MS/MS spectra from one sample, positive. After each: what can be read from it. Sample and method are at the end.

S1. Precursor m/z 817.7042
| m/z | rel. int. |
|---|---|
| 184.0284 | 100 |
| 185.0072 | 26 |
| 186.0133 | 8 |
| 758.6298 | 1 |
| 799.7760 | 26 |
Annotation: A weak lead: SM 42:1;O2, C47H95N2O6P, [M+H]+. The selected precursor is its M+2 isotope peak. (p = 0.60). Eluted at 63.7 min.

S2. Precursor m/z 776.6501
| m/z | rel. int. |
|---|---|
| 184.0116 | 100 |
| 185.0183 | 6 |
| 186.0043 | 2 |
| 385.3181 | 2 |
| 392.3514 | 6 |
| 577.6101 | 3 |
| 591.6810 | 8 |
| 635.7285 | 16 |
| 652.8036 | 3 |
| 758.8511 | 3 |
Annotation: Ion formula probably C44H91NO7P+. A better scan would help confirm this. Eluted at 63.8 min.

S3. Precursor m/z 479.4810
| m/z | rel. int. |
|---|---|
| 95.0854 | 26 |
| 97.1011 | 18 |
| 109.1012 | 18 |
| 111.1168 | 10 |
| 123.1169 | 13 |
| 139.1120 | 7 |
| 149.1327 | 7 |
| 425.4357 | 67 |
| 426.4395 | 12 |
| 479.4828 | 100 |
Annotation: Ion formula probably C32H63O2+. (p = 0.58). Eluted at 63.9 min.
Peak assignments: m/z 95.0854 C7H11+; m/z 97.1011 C7H13+; m/z 109.1012 C8H13+; m/z 111.1168 C8H15+; m/z 123.1169 C9H15+; m/z 139.1120 C9H15O+; m/z 149.1327 C11H17+; m/z 425.4357 C28H57O2+; m/z 479.4828 C32H63O2+ precursor

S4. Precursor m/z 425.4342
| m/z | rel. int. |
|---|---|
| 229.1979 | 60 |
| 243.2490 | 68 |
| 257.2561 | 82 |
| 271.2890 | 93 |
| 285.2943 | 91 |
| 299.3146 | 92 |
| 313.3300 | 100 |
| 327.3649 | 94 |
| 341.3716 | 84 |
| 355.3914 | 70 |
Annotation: Ion formula probably C28H57O2+. Some main peaks are unassigned, so the spectrum may be mixed. Eluted at 63.9 min.

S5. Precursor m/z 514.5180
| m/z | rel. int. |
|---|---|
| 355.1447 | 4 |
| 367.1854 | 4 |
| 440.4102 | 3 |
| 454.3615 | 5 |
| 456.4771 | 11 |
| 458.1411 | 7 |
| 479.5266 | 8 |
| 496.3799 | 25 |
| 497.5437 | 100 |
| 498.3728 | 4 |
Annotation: Ion formula probably C32H68NO3+. A better scan would help confirm this. Some main peaks are unassigned, so the spectrum may be mixed. Eluted at 63.9 min.

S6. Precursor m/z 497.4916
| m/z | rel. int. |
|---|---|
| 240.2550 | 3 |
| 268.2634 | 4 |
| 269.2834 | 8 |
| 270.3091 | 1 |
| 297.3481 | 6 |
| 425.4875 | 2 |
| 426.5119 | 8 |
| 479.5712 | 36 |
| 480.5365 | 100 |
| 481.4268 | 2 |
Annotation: Ion formula probably C32H65O3+. A better scan would help confirm this. Some main peaks are unassigned, so the spectrum may be mixed. Eluted at 63.9 min.

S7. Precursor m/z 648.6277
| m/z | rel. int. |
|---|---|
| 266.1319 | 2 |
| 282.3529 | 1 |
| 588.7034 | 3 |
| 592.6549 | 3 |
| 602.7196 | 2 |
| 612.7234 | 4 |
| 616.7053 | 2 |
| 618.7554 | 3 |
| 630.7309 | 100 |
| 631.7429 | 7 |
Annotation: The ion is C42H82NO3+. A better scan would help confirm this. Some main peaks are unassigned, so the spectrum may be mixed. Eluted at 63.9 min.

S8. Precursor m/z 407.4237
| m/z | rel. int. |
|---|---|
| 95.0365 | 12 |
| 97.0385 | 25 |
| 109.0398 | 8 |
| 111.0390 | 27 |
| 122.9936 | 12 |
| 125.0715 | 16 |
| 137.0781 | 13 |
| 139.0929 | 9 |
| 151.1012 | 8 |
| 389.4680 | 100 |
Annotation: The ion is C28H55O+. A better scan would help confirm this. Some main peaks are unassigned, so the spectrum may be mixed. Eluted at 64.0 min.

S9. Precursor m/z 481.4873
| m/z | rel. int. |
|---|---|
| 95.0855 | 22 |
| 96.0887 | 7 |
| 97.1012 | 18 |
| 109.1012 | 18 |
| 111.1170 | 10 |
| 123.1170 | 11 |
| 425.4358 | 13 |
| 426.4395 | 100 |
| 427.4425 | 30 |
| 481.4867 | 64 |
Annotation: Low-mass fragments fit 123.1170 C9H15+, 111.1170 C8H15+, 109.1012 C8H13+, 97.1012 C7H13+, 95.0855 C7H11+. No confident formula. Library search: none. Eluted at 64.0 min.

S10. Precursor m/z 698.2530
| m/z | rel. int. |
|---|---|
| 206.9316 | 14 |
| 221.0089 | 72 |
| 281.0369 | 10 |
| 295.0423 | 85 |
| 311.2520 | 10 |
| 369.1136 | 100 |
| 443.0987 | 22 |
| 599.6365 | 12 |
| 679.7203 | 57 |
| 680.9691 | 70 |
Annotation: Reads as siloxane background ion. A better scan would help confirm this. (p = 0.93). Eluted at 64.0 min.

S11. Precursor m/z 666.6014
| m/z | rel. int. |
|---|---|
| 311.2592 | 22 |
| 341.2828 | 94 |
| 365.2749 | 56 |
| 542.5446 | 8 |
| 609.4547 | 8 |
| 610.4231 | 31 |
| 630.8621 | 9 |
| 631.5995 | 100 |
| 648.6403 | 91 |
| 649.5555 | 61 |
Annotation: Ion formula probably C41H80NO5+. Some main peaks are unassigned, so the spectrum may be mixed. Eluted at 64.1 min.

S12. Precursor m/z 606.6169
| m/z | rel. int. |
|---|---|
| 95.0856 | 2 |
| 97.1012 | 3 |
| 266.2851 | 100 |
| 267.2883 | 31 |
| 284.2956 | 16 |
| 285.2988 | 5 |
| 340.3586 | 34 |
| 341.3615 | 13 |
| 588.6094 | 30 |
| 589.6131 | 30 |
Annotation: C40H80NO2+; most likely C40H79NO2 as [M+H]+. No structure assigned. (p = 0.89). Eluted at 64.1 min.
Peak assignments: m/z 266.2851 C18H36N+; m/z 284.2956 C18H38NO+; m/z 340.3586 C22H46NO+; m/z 588.6094 C40H78NO+
Chance of each structure for C40H79NO2 [M+H]+: N-[(E,2S,3R)-3-hydroxyoctadec-4-en-2-yl]docosanamide, CCCCCCCCCCCCCC=CC(O)C(C)NC(=O)CCCCCCCCCCCCCCCCCCCCC, p=0.30; none of these, p=0.70

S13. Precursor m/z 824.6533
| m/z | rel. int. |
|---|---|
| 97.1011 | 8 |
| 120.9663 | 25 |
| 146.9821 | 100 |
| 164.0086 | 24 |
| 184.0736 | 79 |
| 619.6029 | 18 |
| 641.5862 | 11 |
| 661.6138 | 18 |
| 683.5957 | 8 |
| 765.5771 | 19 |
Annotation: Low-mass fragments fit 97.1011 C7H13+. No confident formula. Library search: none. Eluted at 64.3 min.

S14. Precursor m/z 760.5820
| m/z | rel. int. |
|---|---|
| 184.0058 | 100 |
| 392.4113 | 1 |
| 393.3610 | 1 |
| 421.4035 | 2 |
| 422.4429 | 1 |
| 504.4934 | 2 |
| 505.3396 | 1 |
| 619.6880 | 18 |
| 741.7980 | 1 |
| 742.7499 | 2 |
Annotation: Ion formula probably C42H83NO8P+. A better scan would help confirm this. Eluted at 64.3 min.

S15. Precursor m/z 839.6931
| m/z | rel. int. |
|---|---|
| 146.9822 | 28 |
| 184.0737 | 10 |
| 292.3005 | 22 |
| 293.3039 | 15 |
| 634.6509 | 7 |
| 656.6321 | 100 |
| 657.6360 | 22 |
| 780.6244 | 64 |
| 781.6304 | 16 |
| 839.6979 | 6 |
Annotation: C47H97N2NaO6P+; most likely C47H97N2O6P as [M+Na]+. No structure assigned. (p = 0.74). Eluted at 64.4 min.
Peak assignments: m/z 146.9822 C2H5NaO4P+; m/z 292.3005 C20H38N+; m/z 634.6509 C42H84NO2+; m/z 780.6244 C44H88NNaO6P+; m/z 839.6979 C47H97N2NaO6P+ precursor

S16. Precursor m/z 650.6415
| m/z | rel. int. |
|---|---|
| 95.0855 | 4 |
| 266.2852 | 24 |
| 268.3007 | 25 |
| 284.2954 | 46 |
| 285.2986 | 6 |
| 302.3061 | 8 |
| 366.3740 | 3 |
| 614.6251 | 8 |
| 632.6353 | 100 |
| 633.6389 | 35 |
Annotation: A weak lead: Cer 42:1;O2, C42H83NO3, [M+H]+. (p = 0.65). Eluted at 64.4 min.
Peak assignments: m/z 266.2852 C18H36N+; m/z 268.3007 C18H38N+; m/z 284.2954 C18H38NO+; m/z 302.3061 C18H40NO2+; m/z 614.6251 C42H80NO+; m/z 632.6353 C42H82NO2+

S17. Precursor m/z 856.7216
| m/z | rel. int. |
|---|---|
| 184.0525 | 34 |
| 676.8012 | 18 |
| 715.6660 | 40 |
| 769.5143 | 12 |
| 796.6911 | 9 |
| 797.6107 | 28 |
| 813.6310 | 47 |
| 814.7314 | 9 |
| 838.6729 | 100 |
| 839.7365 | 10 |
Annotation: Ion formula probably C50H98NO9+. A better scan would help confirm this. Some main peaks are unassigned, so the spectrum may be mixed. Eluted at 64.5 min.

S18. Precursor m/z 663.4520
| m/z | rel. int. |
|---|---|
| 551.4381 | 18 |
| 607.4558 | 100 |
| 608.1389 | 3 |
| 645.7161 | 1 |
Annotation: The ion is C42H64O4P+. A better scan would help confirm this. Some main peaks are unassigned, so the spectrum may be mixed. Eluted at 64.5 min.

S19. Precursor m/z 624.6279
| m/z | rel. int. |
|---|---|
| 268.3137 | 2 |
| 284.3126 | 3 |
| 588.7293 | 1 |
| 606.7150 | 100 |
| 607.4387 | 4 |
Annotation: The ion is C40H82NO3+. A better scan would help confirm this. Some main peaks are unassigned, so the spectrum may be mixed. Eluted at 64.6 min.

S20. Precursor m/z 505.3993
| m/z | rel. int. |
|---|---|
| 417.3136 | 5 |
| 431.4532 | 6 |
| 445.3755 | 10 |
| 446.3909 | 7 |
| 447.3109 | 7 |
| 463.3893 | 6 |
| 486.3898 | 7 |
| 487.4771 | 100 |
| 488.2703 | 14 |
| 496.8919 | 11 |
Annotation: Ion formula probably C30H53N2O4+. A better scan would help confirm this. Eluted at 64.7 min.

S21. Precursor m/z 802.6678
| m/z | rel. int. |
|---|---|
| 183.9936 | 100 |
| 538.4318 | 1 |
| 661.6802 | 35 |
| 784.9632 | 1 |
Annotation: Ion formula probably C46H93NO7P+. A better scan would help confirm this. Eluted at 64.8 min.

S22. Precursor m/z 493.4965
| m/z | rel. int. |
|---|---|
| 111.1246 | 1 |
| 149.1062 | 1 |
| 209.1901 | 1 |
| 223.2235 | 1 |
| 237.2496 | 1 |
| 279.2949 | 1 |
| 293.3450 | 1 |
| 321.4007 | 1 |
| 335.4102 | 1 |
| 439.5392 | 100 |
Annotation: Ion formula probably C33H65O2+. A better scan would help confirm this. Some main peaks are unassigned, so the spectrum may be mixed. Eluted at 64.9 min.

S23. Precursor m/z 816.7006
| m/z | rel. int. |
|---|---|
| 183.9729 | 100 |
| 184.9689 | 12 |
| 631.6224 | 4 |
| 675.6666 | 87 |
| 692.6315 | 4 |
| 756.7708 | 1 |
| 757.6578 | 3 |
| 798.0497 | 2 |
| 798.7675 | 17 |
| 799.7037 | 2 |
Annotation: Ion formula probably C47H96N2O6P+. The selected precursor is its M+1 isotope peak. Eluted at 64.9 min.

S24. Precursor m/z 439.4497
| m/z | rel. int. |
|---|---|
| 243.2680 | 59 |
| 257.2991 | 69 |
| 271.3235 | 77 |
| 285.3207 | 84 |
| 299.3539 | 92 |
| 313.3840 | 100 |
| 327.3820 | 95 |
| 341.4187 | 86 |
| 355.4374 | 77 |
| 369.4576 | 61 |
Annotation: The ion is C29H59O2+. A better scan would help confirm this. Some main peaks are unassigned, so the spectrum may be mixed. Eluted at 64.9 min.

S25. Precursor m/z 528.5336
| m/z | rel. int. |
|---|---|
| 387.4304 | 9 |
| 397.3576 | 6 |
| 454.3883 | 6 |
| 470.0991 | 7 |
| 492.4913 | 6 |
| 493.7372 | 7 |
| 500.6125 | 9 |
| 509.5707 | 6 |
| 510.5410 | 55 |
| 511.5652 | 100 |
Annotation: Ion formula probably C33H70NO3+. A better scan would help confirm this. Eluted at 65.0 min.

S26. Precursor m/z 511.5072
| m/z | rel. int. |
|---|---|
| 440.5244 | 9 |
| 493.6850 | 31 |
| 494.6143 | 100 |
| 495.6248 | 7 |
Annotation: The ion is C33H67O3+. A better scan would help confirm this. Eluted at 65.0 min.

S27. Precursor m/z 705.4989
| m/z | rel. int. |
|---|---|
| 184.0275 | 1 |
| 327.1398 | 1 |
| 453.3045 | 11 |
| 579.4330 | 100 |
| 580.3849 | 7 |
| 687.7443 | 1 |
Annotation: Ion formula probably C45H70O4P+. A better scan would help confirm this. (p = 0.71). Eluted at 65.0 min.
Chance of each structure for C45H69O4P [M+H]+: tris(4-nonylphenyl) phosphate, CCCCCCCCCc1ccc(OP(=O)(Oc2ccc(CCCCCCCCC)cc2)Oc2ccc(CCCCCCCCC)cc2)cc1, p=0.05; tris(2-nonylphenyl) phosphate, CCCCCCCCCc1ccccc1OP(=O)(Oc1ccccc1CCCCCCCCC)Oc1ccccc1CCCCCCCCC, p=0.05; none of these, p=0.90

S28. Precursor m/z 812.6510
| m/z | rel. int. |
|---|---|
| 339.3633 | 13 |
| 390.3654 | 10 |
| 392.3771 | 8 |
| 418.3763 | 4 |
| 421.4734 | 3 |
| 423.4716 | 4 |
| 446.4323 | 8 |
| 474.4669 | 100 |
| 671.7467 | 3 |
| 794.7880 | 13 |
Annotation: C47H91NO7P+; most likely C47H90NO7P as [M+H]+. No structure assigned. A better scan would help confirm this. (p = 0.92). Eluted at 65.1 min.
Peak assignments: m/z 339.3633 C23H47O+; m/z 474.4669 C32H60NO+

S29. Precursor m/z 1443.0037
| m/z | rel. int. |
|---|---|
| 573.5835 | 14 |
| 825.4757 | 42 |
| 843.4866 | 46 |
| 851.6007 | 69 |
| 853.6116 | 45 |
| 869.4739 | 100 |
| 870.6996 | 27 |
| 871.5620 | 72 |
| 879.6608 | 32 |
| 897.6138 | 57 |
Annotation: Ion formula probably C79H146NO17P2+. Some main peaks are unassigned, so the spectrum may be mixed. Eluted at 65.1 min.

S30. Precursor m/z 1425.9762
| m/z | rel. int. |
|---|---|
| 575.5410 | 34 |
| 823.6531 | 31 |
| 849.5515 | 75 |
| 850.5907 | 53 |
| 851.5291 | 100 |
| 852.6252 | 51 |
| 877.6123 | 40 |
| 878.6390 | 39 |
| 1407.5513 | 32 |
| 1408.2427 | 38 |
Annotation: Ion formula probably C79H143O17P2+. This ion alone may not settle the call. Some main peaks are unassigned, so the spectrum may be mixed. Eluted at 65.1 min.

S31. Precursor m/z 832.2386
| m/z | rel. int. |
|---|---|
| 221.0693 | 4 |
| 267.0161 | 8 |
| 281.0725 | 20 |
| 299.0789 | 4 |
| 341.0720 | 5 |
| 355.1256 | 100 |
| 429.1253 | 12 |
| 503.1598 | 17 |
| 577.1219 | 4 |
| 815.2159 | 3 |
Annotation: Reads as siloxane background ion. A better scan would help confirm this. (p = 0.93). Eluted at 65.2 min.

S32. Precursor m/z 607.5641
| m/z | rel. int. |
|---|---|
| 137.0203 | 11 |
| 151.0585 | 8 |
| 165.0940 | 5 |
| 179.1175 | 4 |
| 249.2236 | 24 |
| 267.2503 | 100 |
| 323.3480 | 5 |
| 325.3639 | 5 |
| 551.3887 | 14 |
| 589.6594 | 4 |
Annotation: The ion is C39H75O4+. A better scan would help confirm this. Eluted at 65.2 min.

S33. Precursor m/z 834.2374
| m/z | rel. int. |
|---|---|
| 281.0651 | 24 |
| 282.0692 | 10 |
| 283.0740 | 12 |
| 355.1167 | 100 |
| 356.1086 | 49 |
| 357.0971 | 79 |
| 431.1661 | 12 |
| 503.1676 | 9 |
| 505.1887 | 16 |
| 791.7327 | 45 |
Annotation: Reads as siloxane background ion. A better scan would help confirm this. (p = 0.93). Eluted at 65.2 min.

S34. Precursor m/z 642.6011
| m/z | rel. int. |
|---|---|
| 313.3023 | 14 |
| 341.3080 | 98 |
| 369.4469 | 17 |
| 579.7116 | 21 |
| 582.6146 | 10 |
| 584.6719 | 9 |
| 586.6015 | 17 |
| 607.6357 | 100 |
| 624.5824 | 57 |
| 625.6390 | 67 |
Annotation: Ion formula probably C39H80NO5+. Eluted at 65.2 min.

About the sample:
Organism: Homo sapiens
Acquired on: LTQ Orbitrap Velos
Method: lipidomics, positive mode
Time: 12 hours
Treatment: mock infection
Material: Calu-3 2B4 cells
Title: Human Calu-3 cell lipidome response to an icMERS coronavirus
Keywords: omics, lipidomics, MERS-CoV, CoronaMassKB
